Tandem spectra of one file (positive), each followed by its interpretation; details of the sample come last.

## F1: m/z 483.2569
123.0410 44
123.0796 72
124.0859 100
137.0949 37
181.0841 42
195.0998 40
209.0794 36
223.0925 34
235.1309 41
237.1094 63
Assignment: Candidate ion formulas, none certain: C23H40NaO9+ (score 0.13, explains 100%). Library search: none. tR 10.5 min.

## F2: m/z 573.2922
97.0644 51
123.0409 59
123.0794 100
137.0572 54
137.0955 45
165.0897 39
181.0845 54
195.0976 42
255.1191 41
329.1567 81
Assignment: No formula scored well. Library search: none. tR 10.4 min.

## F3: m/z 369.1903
109.1017 29 C8H13+
121.1002 25 C9H13+
123.0402 26 C5H8NaO2+
123.0802 100 C8H11O+
124.0875 25
137.0949 30
179.0686 26
179.1060 25 C11H15O2+
183.0619 32 C7H12NaO4+
237.1088 32 C11H18NaO4+
Assignment: Ion formula probably C17H30NaO7+. This scan alone may not settle the call. Confidence 0.64. tR 10.8 min.

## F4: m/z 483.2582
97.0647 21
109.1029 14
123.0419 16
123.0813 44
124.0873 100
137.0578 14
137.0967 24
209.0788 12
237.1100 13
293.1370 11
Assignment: Candidate ion formulas, none certain: C25H39O9+ (score 0.31, explains 86%). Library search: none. tR 11.0 min.

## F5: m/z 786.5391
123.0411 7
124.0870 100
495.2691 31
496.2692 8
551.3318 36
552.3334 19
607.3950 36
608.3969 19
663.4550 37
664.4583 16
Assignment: No formula scored well. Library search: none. tR 11.2 min.

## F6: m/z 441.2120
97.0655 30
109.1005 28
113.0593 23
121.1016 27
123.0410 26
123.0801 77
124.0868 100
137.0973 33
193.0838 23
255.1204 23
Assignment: By mass alone: 137.0973 C9H13O+, 121.1016 C9H13+. Candidate ion formulas, none certain: C23H29N4O5+ (score 0.13, explains 100%). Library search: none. tR 11.1 min.

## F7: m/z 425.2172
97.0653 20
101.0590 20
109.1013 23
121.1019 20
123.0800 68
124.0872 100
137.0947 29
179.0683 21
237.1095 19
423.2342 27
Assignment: Candidate ion formulas, none certain: C22H33O8+ (score 0.56, explains 87%); C23H29N4O4+ (score 0.15, explains 91%). The first would be C22H32O8 as [M+H]+. If C22H33O8+: main product ions: 237.1095 C13H17O4+, 179.0683 C10H11O3+, 137.0947 C9H13O+, 123.0800 C8H11O+, 121.1019 C9H13+, 109.1013 C8H13+, 101.0590 C5H9O2+, 97.0653 C6H9O+. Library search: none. tR 11.3 min.

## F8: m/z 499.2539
97.0638 28
109.0647 30 C7H9O+
113.0597 29 C6H9O2+
123.0408 30 C5H8NaO2+
123.0806 87 C8H11O+
124.0870 100
179.1053 31
181.0841 37
195.0988 27 C9H16NaO3+
237.1115 31
Assignment: Ion formula probably C23H40NaO10+. Confidence 0.56. tR 10.9 min.

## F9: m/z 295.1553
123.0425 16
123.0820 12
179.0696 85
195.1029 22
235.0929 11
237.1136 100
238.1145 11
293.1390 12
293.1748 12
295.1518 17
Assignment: Candidate ion formulas, none certain: C16H23O5+ (score 0.34, explains 72%). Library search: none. tR 12.4 min.

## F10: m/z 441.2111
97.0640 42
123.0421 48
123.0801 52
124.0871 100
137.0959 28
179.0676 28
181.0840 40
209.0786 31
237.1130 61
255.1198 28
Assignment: No formula scored well. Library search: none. tR 10.6 min.

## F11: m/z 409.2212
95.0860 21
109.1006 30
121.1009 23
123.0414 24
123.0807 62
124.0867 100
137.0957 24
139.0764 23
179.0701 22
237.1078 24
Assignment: By mass alone: 95.0860 C7H11+. No formula scored well. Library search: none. tR 10.9 min.

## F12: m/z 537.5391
281.2963 15 C18H37N2+
282.2809 100 C18H36NO+
283.2845 20
299.3074 21 C18H39N2O+
300.3090 5
Assignment: [M+H]+ of C34H68N2O2; a weak lead is N-[2-(hexadecanoylamino)ethyl]hexadecanamide, CCCCCCCCCCCCCCCC(=O)NCCNC(=O)CCCCCCCCCCCCCCC or something close to it. Likely class: Fatty Acyls. Confidence 0.68. tR 11.5 min.
Possible structures for C34H68N2O2 [M+H]+ (probability): N-[2-(hexadecanoylamino)ethyl]hexadecanamide, CCCCCCCCCCCCCCCC(=O)NCCNC(=O)CCCCCCCCCCCCCCC: 0.68 | other: 0.32

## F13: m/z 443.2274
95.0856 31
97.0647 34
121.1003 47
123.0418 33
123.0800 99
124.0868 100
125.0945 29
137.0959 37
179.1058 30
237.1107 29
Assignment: By mass alone: 95.0856 C7H11+. Candidate ion formulas, none certain: C23H31N4O5+ (score 0.13, explains 100%). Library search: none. tR 11.0 min.

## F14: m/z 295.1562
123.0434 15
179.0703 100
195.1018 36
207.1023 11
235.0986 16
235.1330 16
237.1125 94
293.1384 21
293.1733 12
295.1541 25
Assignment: Neutral losses: C2H4O2 to 235.1330. Candidate ion formulas, none certain: C16H23O5+ (score 0.13, explains 68%). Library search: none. tR 13.0 min.

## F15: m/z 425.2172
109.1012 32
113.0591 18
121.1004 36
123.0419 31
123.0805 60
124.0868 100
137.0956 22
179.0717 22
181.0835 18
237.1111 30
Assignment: By mass alone: 109.1012 C8H13+. Candidate ion formulas, none certain: C23H29N4O4+ (score 0.17, explains 100%). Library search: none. tR 10.8 min.

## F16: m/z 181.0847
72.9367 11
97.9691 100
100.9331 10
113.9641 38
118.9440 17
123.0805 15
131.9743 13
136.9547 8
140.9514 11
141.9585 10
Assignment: Reads as inorganic or metal-containing ion. Confidence 0.80. tR 13.5 min.

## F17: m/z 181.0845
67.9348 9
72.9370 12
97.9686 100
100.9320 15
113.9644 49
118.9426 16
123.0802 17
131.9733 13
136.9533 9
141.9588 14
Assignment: Reads as inorganic or metal-containing ion. Confidence 0.80. tR 13.5 min.

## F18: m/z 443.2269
97.0652 30 C6H9O+
121.1020 24 C9H13+
123.0418 35 C5H8NaO2+
123.0803 100 C8H11O+
124.0865 67
137.0956 34 C9H13O+
169.0862 27 C9H13O3+
181.0825 28 C8H14NaO3+
237.1093 37
255.1217 23
Assignment: Ion formula probably C20H36NaO9+. This scan alone may not settle the call. Confidence 0.67. tR 10.7 min.

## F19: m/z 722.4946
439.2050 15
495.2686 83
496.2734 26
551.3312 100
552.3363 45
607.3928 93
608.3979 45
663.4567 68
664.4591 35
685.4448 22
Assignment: Candidate ion formulas, none certain: C37H73NO10P+ (score 0.28, explains 93%). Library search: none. tR 11.2 min.

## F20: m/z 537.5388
124.0861 5
281.2968 19 C18H37N2+
282.2807 100 C18H36NO+
283.2831 22
299.3075 19 C18H39N2O+
Assignment: [M+H]+ of C34H68N2O2; a weak lead is N-[2-(hexadecanoylamino)ethyl]hexadecanamide, CCCCCCCCCCCCCCCC(=O)NCCNC(=O)CCCCCCCCCCCCCCC or something close to it. Likely class: Fatty Acyls. Confidence 0.65. tR 11.4 min.
Possible structures for C34H68N2O2 [M+H]+ (probability): N-[2-(hexadecanoylamino)ethyl]hexadecanamide, CCCCCCCCCCCCCCCC(=O)NCCNC(=O)CCCCCCCCCCCCCCC: 0.65 | other: 0.35

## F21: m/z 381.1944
123.0427 35 C7H7O2+
137.0580 26 C8H9O2+
193.0862 33 C11H13O3+
195.1024 33 C11H15O3+
209.0810 100 C11H13O4+
223.0982 38 C12H15O4+
237.1123 35 C13H17O4+
379.1816 36
379.2093 27
381.1924 59 precursor
Assignment: Ion formula probably C20H29O7+. The call may need more than this one scan. Confidence 0.51. tR 13.0 min.

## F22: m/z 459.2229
97.0643 29 C6H9O+
109.1008 28 C8H13+
121.1010 37 C9H13+
123.0418 70 C5H8NaO2+
123.0803 100 C8H11O+
137.0951 40 C9H13O+
139.0756 32 C8H11O2+
169.0858 29 C9H13O3+
197.0797 40
255.1224 46 C13H19O5+
Assignment: Ion formula probably C20H36NaO10+. This ion alone may not settle the call. Confidence 0.71. tR 10.5 min.

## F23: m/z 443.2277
97.0647 29 C6H9O+
113.0589 22 C6H9O2+
123.0411 46
123.0810 100 C8H11O+
124.0871 75
137.0962 44 C9H13O+
139.0766 24 C8H11O2+
177.0890 26 C11H13O2+
181.0845 29 C10H13O3+
197.0776 24
Assignment: Ion formula probably C22H35O9+. The call may need more than this one scan. Confidence 0.64. tR 11.0 min.

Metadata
Species: Homo sapiens
Mass spectrometer: maXis
Run details: extract: 90% ethanol, resuspended in 50% methanol; method: C18 RP-UHPLC, positive ESI, Bruker maXis Impact HD; material: feces (swab extract)
Project: feeding study
